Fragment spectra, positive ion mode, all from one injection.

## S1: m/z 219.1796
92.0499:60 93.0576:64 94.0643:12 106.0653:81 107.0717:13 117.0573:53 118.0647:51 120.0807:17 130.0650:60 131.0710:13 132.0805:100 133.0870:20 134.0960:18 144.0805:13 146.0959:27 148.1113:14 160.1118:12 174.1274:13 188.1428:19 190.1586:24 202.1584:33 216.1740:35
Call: No annotation. Observed at 7.4 min.

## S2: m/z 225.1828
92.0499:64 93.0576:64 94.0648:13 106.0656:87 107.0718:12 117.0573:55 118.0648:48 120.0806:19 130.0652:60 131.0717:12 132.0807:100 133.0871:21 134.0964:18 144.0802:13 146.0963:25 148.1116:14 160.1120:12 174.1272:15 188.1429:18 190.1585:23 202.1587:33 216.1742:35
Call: No annotation. Observed at 7.4 min.

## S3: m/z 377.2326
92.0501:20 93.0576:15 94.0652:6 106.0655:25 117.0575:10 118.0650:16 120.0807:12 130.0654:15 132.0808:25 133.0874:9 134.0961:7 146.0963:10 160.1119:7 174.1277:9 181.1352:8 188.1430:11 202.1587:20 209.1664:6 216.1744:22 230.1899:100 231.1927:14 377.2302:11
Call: Small ions: 130.0654 C9H8N+, 118.0650 C8H8N+, 106.0655 C7H8N+, 94.0652 C6H8N+. Possible markers: 130.0654 (indole methylene). Observed at 7.4 min.

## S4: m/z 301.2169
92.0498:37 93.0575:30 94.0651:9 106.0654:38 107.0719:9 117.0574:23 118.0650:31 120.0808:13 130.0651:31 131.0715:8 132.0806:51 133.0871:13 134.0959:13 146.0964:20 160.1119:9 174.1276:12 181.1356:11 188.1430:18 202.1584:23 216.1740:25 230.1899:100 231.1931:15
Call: Small ions: 94.0651 C6H8N+, 92.0498 C6H6N+. Observed at 7.5 min.

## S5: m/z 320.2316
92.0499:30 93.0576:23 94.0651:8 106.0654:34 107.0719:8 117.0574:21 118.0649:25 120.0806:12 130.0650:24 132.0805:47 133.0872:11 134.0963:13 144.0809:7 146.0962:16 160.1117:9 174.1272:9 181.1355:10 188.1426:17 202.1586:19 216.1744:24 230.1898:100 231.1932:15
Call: Small ions: 130.0650 C9H8N+, 118.0649 C8H8N+, 106.0654 C7H8N+, 94.0651 C6H8N+, 92.0499 C6H6N+. Possible markers: 130.0650 (indole methylene). Observed at 7.5 min.

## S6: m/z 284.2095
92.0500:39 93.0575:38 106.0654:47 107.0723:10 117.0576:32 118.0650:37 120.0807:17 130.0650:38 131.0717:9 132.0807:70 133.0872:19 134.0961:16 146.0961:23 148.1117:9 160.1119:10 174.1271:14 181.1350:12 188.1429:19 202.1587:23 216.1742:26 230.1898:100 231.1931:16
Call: Small ions: 118.0650 C8H8N+, 106.0654 C7H8N+, 92.0500 C6H6N+. Observed at 7.5 min.

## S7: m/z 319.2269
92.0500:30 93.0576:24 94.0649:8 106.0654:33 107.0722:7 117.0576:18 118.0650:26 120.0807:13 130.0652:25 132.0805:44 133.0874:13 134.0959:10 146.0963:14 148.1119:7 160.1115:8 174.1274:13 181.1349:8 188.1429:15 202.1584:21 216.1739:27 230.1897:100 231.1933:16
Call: Small ions: 118.0650 C8H8N+, 106.0654 C7H8N+, 94.0649 C6H8N+, 92.0500 C6H6N+. Observed at 7.5 min.

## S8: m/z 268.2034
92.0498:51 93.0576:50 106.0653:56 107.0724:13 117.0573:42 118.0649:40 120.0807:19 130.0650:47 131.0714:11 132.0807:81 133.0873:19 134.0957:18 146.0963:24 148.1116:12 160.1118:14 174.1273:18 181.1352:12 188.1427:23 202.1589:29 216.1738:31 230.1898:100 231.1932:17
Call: Small ions: 118.0649 C8H8N+, 106.0653 C7H8N+, 92.0498 C6H6N+. Observed at 7.5 min.

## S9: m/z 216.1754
92.0499:65[C6H6N+] 93.0577:70[C6H7N+•] 94.0646:14[C6H8N+] 106.0652:88[C7H8N+] 107.0720:13[C7H9N+•] 117.0572:56[C8H7N+•] 118.0649:50[C8H8N+ loss of C7H14] 120.0808:21 130.0650:66[C9H8N+ loss of C6H14] 131.0717:15 132.0806:100 133.0870:20 134.0962:21 144.0808:13 146.0959:28 148.1118:15 160.1117:15 174.1276:14 188.1429:17 190.1588:26 202.1586:43 216.1743:40
Call: C15H22N+; most likely C15H21N as [M+H]+. No structure assigned. Observed at 7.5 min.

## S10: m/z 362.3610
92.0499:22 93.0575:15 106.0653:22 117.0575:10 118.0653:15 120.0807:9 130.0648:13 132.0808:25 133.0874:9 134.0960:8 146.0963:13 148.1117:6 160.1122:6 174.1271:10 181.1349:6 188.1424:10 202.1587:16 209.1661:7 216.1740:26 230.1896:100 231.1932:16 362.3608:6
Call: Small ions: 130.0648 C9H8N+, 118.0653 C8H8N+, 106.0653 C7H8N+, 92.0499 C6H6N+. Observed at 7.5 min.

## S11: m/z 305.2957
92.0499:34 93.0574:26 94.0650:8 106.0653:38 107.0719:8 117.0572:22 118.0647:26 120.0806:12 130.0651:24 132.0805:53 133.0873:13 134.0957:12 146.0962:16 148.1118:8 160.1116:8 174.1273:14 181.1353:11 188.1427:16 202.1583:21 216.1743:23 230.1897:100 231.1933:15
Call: Small ions: 106.0653 C7H8N+, 94.0650 C6H8N+, 92.0499 C6H6N+. Tentative formulas, best first: C20H37N2+ (score 0.10, explains 60%). Observed at 7.6 min.

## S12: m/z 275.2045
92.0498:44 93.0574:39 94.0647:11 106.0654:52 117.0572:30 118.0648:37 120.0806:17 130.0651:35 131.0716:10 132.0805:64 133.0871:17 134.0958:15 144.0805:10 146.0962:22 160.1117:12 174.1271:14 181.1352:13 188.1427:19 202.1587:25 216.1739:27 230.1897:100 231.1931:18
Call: No confident match or formula. Observed at 7.6 min.

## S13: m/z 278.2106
92.0500:44[C6H6N+] 93.0575:42[C6H7N+•] 94.0649:10[C6H8N+] 106.0653:53[C7H8N+] 107.0720:11[C7H9N+•] 117.0574:34[C8H7N+•] 118.0650:37[C8H8N+] 120.0807:15 130.0649:39[C9H8N+] 132.0806:68 133.0871:18 134.0959:14 146.0962:24 160.1119:12 162.1272:9 174.1275:15 181.1353:13 188.1434:18 202.1585:26 216.1740:26 230.1899:100 231.1932:16
Call: C17H28NO2+; most likely C17H27NO2 as [M+H]+. No structure assigned. Observed at 7.6 min.

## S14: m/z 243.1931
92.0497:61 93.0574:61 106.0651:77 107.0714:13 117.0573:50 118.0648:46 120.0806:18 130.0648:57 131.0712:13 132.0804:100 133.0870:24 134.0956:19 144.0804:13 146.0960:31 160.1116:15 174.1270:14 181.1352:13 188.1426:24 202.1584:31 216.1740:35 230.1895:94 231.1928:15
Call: Not annotated. Observed at 7.6 min.

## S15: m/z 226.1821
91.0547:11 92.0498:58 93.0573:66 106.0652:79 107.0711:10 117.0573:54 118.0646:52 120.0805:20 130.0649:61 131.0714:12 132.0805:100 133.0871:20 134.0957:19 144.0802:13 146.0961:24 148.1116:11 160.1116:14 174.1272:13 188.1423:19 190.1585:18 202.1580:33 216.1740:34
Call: No annotation. Observed at 7.6 min.

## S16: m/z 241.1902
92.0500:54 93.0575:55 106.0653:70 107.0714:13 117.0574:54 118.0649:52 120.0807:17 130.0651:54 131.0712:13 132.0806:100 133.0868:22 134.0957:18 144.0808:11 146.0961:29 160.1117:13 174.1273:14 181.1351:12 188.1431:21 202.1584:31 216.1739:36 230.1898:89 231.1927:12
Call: Unassigned. Observed at 7.6 min.

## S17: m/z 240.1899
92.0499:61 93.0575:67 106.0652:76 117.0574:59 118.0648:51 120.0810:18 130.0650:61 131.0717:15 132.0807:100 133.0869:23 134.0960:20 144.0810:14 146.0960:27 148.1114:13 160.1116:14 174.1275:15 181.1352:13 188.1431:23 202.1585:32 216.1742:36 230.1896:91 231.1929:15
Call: Not annotated. Observed at 7.6 min.

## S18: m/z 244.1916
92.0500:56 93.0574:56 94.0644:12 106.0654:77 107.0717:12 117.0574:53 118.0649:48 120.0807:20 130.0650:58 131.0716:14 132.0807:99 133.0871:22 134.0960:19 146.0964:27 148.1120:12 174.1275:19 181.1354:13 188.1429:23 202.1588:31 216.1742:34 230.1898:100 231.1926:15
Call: Unassigned. Observed at 7.6 min.

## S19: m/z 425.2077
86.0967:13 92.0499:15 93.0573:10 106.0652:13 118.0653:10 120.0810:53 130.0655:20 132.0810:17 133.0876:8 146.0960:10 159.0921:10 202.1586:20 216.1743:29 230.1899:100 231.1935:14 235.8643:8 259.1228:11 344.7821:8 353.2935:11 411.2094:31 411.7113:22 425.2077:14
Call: Small ions: 130.0655 C9H8N+, 118.0653 C8H8N+, 106.0652 C7H8N+, 92.0499 C6H6N+, 86.0967 C5H12N+. Possible markers: 130.0655 (indole methylene). Observed at 7.6 min.

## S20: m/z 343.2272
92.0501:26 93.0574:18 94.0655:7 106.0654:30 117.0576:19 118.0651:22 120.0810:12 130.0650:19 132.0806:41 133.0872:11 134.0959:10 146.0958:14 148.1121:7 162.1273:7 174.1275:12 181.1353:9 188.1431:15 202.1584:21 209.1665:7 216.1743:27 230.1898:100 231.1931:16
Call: Small ions: 130.0650 C9H8N+, 118.0651 C8H8N+, 106.0654 C7H8N+, 94.0655 C6H8N+. Possible markers: 130.0650 (indole methylene). Observed at 7.6 min.

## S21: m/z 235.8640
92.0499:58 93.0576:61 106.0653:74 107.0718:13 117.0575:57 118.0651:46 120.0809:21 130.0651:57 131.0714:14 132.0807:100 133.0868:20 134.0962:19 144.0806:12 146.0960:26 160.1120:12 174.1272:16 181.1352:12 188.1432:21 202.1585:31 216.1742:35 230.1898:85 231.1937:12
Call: No confident match or formula. Observed at 7.6 min.

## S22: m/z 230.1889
92.0500:59[C6H6N+] 93.0576:61[C6H7N+•] 94.0648:12[C6H8N+] 106.0655:73[C7H8N+] 117.0575:53[C8H7N+•] 118.0650:47[C8H8N+] 120.0808:20 130.0652:54[C9H8N+] 131.0719:15 132.0808:100 133.0870:21 134.0962:22 144.0804:12 146.0964:23 148.1117:14 160.1120:14 174.1271:14 188.1434:21 190.1588:13 202.1584:29 216.1744:35 230.1899:79
Call: C16H24N+; most likely C16H23N as [M+H]+. No structure assigned. Observed at 7.7 min.

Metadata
Sample origin: Lamellodysidea (sponge)
Method: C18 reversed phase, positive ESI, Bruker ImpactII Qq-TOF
Material: frozen sponge tissue
Setting: Solomon Islands
Extract: dichloromethane-methanol (1:1)
Title: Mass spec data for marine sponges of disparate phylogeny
Tags: Marine sponge, Natural products
